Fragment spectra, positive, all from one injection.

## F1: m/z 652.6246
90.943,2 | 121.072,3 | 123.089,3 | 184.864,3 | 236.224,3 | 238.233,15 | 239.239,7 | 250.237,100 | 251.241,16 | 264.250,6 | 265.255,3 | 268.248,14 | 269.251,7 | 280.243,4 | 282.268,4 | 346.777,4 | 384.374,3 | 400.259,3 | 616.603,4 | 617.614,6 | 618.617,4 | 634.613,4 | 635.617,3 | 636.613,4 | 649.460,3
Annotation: Ion formula C41H82NO4+; adduct and structure open. Much of the strong signal is not assigned to this ion. RT = 454 s

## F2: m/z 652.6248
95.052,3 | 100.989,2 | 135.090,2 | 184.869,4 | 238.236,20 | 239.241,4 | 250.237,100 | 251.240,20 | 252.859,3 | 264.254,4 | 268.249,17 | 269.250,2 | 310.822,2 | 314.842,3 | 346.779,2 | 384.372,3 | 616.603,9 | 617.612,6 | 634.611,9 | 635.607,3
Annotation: Ion formula C41H82NO4+; adduct and structure open. Much of the strong signal is not assigned to this ion. RT = 459 s

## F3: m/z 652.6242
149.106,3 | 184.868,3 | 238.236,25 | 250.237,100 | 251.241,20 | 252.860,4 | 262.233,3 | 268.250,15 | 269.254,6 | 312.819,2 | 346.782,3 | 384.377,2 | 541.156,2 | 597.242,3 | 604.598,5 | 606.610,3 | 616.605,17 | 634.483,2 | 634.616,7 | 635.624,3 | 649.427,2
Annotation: Ion formula C41H82NO4+; adduct and structure open. Much of the strong signal is not assigned to this ion. RT = 458 s

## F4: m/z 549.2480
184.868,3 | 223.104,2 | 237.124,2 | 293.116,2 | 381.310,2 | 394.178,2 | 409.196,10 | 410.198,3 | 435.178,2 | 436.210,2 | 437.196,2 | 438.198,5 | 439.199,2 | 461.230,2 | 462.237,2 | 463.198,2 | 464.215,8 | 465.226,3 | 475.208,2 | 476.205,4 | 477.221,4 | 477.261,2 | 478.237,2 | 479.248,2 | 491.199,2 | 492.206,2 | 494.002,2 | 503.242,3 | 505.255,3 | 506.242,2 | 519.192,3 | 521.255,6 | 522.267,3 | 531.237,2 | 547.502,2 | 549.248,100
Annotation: Neutral losses: H2O to 531.237, HNCO to 506.242, CO2 to 505.255, CH2O2 to 503.242. Candidate ion formulas, none certain: C20H41N2O15+ (score 0.22, explains 83%). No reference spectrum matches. RT = 458 s

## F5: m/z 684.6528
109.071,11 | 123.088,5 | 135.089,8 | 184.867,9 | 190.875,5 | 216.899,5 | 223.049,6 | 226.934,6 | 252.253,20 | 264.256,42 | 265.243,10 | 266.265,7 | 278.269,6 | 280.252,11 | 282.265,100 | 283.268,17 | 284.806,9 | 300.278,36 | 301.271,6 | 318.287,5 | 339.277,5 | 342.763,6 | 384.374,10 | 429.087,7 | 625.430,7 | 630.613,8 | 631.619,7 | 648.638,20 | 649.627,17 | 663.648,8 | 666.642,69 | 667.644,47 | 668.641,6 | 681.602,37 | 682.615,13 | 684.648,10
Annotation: Tentative composition C42H86NO5+. Much of the strong signal is not assigned to this ion. RT = 498 s

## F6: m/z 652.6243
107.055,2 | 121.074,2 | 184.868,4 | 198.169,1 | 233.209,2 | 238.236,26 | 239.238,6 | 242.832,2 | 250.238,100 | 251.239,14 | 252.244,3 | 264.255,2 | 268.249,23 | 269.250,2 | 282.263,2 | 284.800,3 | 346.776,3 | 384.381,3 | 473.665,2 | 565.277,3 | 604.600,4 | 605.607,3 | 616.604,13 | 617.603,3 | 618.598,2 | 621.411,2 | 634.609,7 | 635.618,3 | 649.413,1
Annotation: Ion formula C41H82NO4+; adduct and structure open. Much of the strong signal is not assigned to this ion. RT = 470 s

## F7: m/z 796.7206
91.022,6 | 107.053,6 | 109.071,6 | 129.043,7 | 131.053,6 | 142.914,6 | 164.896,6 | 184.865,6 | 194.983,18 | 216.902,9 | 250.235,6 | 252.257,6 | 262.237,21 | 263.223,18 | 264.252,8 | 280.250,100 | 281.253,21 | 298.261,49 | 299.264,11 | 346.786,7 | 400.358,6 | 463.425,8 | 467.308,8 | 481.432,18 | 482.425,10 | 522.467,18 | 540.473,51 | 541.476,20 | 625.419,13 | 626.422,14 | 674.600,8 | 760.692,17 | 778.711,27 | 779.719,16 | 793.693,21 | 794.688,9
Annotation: Neutral losses: H2O to 778.711, 2 H2O to 760.692. Formula: undetermined. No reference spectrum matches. RT = 493 s

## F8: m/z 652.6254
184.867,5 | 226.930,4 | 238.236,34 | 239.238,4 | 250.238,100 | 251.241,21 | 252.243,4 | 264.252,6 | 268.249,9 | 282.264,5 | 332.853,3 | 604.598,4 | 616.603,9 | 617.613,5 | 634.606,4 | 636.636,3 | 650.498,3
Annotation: Ion formula C41H82NO4+; adduct and structure open. Much of the strong signal is not assigned to this ion. RT = 455 s

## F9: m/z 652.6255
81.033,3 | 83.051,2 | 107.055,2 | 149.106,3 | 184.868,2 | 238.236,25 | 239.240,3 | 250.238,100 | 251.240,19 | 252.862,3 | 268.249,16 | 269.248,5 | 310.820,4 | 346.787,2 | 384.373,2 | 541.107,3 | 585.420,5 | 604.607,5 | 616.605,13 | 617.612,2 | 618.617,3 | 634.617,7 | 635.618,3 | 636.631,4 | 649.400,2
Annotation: Ion formula C41H82NO4+; adduct and structure open. Much of the strong signal is not assigned to this ion. RT = 457 s

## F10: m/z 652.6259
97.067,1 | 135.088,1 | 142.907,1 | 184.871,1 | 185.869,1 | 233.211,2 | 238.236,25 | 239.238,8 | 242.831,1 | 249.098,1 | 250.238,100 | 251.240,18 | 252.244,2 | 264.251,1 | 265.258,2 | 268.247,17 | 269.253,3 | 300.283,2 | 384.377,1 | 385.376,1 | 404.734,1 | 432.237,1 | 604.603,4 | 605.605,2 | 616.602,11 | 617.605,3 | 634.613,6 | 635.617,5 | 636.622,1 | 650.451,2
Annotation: Ion formula C41H82NO4+; adduct and structure open. Much of the strong signal is not assigned to this ion. RT = 478 s

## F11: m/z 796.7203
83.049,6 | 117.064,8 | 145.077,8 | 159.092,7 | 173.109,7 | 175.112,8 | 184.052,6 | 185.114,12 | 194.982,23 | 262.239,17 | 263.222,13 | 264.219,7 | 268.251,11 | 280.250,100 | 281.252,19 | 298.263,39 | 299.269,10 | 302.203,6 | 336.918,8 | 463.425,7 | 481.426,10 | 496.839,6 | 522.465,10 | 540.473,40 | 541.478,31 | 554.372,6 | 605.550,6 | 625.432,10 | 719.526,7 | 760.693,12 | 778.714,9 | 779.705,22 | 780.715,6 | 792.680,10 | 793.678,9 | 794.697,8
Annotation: Neutral losses: 2 H2O to 760.693. Formula: undetermined. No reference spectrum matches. RT = 497 s

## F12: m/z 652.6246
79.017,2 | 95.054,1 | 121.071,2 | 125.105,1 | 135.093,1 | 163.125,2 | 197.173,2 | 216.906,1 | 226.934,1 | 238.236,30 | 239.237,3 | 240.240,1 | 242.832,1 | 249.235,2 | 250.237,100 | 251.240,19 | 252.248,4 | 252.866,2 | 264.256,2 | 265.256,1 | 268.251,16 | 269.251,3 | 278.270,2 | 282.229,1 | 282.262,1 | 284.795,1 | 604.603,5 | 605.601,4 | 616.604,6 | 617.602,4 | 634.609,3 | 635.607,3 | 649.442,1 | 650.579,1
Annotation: Ion formula C41H82NO4+; adduct and structure open. Much of the strong signal is not assigned to this ion. RT = 481 s

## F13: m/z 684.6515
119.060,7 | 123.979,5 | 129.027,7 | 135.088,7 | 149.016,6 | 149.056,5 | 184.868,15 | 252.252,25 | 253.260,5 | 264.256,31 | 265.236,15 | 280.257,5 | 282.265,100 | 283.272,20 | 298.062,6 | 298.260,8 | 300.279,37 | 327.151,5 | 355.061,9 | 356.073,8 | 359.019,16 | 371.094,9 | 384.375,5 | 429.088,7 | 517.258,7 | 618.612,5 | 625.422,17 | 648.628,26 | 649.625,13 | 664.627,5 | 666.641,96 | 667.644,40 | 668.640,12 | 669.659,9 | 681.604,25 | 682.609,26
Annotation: Tentative composition C42H86NO5+. Much of the strong signal is not assigned to this ion. RT = 500 s

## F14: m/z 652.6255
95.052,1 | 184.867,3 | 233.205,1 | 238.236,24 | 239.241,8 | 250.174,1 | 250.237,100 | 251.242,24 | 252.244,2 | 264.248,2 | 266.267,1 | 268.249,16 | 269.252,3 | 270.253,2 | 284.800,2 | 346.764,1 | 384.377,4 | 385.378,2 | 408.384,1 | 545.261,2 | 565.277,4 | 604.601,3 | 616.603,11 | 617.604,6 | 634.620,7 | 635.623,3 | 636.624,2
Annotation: Ion formula C41H82NO4+; adduct and structure open. Much of the strong signal is not assigned to this ion. RT = 474 s

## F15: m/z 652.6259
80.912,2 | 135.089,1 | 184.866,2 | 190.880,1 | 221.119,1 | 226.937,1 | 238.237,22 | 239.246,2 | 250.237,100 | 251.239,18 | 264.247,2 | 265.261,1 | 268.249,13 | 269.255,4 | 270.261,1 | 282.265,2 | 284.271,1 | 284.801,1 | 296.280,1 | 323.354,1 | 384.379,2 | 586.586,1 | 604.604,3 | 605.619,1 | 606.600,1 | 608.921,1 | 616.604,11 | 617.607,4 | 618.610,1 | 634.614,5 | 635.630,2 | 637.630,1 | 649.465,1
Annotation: Ion formula C41H82NO4+; adduct and structure open. Much of the strong signal is not assigned to this ion. RT = 479 s

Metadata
Source: Cyanobacteria
Acquired on: maXis
This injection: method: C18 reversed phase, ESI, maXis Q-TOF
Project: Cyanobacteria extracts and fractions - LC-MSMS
